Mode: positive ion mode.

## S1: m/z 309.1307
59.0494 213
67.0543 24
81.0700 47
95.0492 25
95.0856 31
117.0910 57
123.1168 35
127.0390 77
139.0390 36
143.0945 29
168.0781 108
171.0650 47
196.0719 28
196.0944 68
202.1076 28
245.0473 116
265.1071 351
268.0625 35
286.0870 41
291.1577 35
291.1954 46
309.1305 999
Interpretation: Ion formula probably C14H22NaO6+. Another ion of the same compound would help confirm this. RT 3.7 min.
Annotated peaks: 309.1305 precursor; 171.0650 C8H11O4+; 168.0781 C9H12O3+•; 139.0390 C7H7O3+; 127.0390 C6H7O3+; 123.1168 C9H15+; 117.0910 C6H13O2+; 95.0856 C7H11+; 95.0492 C6H7O+; 81.0700 C6H9+; 67.0543 C5H7+; 59.0494 C3H7O+

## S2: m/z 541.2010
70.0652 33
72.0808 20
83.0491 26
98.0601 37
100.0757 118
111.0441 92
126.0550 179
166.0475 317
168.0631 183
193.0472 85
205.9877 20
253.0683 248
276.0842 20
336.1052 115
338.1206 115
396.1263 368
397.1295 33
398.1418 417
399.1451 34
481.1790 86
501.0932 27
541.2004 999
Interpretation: Neutral losses: C2H4O2 to 481.1790, C8H13NO5 to 338.1206. By mass alone: 126.0550 C6H8NO2+, 111.0441 C6H7O2+, 100.0757 C5H10NO+, 98.0601 C5H8NO+, 83.0491 C5H7O+, 70.0652 C4H8N+. RT 3.7 min.

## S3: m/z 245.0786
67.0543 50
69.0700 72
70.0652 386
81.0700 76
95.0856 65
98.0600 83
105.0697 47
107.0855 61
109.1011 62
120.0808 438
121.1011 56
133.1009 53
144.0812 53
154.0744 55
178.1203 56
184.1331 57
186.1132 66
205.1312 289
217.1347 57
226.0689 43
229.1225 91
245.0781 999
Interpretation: By mass alone: 133.1009 C10H13+, 121.1011 C9H13+, 109.1011 C8H13+, 107.0855 C8H11+, 105.0697 C8H9+, 98.0600 C5H8NO+, 95.0856 C7H11+, 81.0700 C6H9+, 70.0652 C4H8N+, 69.0700 C5H9+, 67.0543 C5H7+. RT 3.7 min.

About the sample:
Sample origin: Alternaria
Mass spectrometer: Q Exactive
Material: fungal culture extract
Time: 3 weeks
Method: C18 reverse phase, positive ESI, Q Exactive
Extract: ethyl acetate
Data set: Chemical and Genetic Fungal Diversity
Accession: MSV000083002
